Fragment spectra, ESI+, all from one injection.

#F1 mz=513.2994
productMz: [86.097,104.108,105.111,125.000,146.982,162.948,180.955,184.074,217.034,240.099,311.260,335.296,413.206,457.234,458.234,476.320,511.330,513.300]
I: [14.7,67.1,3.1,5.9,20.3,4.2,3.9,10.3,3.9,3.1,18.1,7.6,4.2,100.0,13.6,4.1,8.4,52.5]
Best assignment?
Small ions: 104.108 C5H14NO+, 86.097 C5H12N+. Possible markers: 104.108 (choline). Retention 401 s.

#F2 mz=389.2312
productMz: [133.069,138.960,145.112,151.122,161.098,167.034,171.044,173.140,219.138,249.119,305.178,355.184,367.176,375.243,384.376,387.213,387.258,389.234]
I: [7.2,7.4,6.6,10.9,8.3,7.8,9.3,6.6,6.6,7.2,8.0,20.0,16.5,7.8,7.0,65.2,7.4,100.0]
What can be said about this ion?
Best ion formula, uncertain: C21H34NaO5+. A better scan would help confirm this. Retention 404 s.

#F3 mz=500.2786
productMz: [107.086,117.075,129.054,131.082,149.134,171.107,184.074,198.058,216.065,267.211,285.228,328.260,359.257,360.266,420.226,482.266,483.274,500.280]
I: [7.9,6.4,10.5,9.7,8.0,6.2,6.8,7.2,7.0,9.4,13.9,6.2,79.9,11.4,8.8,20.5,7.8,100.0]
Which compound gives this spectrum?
The ion is C25H43NO7P+. Retention 393 s.

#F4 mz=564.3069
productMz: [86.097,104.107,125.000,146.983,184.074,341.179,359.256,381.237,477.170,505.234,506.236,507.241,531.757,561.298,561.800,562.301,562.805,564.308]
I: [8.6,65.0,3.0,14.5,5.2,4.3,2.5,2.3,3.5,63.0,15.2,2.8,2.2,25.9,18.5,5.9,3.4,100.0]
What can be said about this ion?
A weak lead: LPC 20:5, C28H48NO7P, [M+Na]+. Retention 396 s.
Peak assignments: 86.097 C5H12N+ | 104.107 C5H14NO+ | 146.983 C2H5NaO4P+ | 505.234 C25H39NaO7P+ (loss of C3H9N) | 564.308 precursor

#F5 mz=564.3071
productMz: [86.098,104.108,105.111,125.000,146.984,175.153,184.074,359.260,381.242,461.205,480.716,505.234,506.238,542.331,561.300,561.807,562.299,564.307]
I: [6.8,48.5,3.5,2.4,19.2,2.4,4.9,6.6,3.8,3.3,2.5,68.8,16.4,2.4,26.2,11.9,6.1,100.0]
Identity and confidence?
A weak lead: LPC 20:5, C28H48NO7P, [M+Na]+. Retention 398 s.
Peak assignments: 86.098 C5H12N+ | 104.108 C5H14NO+ | 146.984 C4H4O4P+ | 505.234 C25H39NaO7P+ (loss of C3H9N) | 564.307 precursor

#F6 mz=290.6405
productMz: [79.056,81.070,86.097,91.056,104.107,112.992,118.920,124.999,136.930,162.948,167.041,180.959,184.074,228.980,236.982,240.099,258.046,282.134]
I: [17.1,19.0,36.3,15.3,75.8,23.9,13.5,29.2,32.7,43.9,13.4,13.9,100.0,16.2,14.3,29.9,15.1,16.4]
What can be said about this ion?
Small ions: 86.097 C5H12N+, 79.056 C6H7+. Retention 397 s.

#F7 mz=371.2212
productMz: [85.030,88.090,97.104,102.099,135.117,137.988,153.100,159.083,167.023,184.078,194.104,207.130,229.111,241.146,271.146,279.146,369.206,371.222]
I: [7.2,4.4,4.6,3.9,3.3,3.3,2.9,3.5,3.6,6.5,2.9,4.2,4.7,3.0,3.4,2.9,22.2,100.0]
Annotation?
Best ion formula, uncertain: C21H32NaO4+. A better scan would help confirm this. Retention 394 s.

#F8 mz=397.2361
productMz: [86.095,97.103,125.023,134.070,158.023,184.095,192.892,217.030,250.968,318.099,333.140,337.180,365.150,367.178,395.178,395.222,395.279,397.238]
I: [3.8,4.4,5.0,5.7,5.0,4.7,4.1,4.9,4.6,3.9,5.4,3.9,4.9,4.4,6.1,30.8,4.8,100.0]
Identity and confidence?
Small ions: 97.103 C7H13+. Retention 403 s.

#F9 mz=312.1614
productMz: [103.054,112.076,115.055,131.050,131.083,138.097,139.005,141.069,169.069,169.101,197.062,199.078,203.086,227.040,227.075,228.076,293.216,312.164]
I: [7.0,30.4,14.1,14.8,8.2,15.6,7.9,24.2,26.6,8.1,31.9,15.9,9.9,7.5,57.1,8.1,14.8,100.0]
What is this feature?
Small ions: 115.055 C9H7+. Retention 396 s.

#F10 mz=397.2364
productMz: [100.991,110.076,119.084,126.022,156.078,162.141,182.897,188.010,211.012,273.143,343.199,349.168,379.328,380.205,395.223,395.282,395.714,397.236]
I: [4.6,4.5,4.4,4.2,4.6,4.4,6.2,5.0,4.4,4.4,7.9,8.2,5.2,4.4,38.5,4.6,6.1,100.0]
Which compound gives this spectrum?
Best ion formula, uncertain: C23H34NaO4+. A better scan would help confirm this. Retention 404 s.

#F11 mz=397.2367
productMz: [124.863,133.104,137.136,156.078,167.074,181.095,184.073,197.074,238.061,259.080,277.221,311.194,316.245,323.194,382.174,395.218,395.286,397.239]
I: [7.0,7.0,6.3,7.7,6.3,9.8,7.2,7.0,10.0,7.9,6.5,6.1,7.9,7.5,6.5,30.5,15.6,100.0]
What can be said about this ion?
Best ion formula, uncertain: C23H34NaO4+. A better scan would help confirm this. Retention 406 s.

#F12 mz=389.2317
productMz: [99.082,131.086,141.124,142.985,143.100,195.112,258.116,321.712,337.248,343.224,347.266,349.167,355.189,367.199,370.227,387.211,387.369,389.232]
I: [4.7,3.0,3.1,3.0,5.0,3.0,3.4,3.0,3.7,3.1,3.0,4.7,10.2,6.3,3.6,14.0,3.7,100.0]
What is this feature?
Best ion formula, uncertain: C21H34NaO5+. A better scan would help confirm this. Retention 405 s.

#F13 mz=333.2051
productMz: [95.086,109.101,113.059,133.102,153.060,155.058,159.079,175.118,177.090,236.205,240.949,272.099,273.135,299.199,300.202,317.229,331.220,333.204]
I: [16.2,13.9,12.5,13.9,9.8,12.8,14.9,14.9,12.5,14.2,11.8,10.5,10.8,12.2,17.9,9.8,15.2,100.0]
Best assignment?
Best ion formula, uncertain: C18H30NaO4+. Another ion of the same compound would help confirm this. Retention 405 s.

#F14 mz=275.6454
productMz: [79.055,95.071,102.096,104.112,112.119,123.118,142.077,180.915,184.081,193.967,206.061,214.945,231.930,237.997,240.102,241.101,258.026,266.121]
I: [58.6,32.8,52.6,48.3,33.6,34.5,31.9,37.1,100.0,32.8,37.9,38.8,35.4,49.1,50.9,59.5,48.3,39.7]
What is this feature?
No annotation. Retention 402 s.

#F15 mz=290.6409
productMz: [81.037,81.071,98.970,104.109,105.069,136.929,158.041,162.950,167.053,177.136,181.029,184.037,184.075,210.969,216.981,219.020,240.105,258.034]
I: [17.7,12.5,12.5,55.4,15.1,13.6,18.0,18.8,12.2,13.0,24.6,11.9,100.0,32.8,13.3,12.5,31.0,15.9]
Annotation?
Small ions: 81.071 C6H9+. Retention 398 s.

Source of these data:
Source: Homo sapiens
Instrument: maXis 4G
Study design: Blood plasma from a twin cohort with healthy individuals and patients with liver cirrhosis (NAFLD), plus mouse samples from germ-free and specific-pathogen-free animals, profiled by untargeted LC-MS metabolomics. The design supports comparing cirrhosis with healthy plasma.
Preparation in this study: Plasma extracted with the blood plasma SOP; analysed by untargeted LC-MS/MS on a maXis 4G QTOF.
Material: blood plasma
Clinical group: healthy
Data set: Nobel twin study blood plasma
Keywords: blood, serum, twins, NAFLD, Cirrhosis
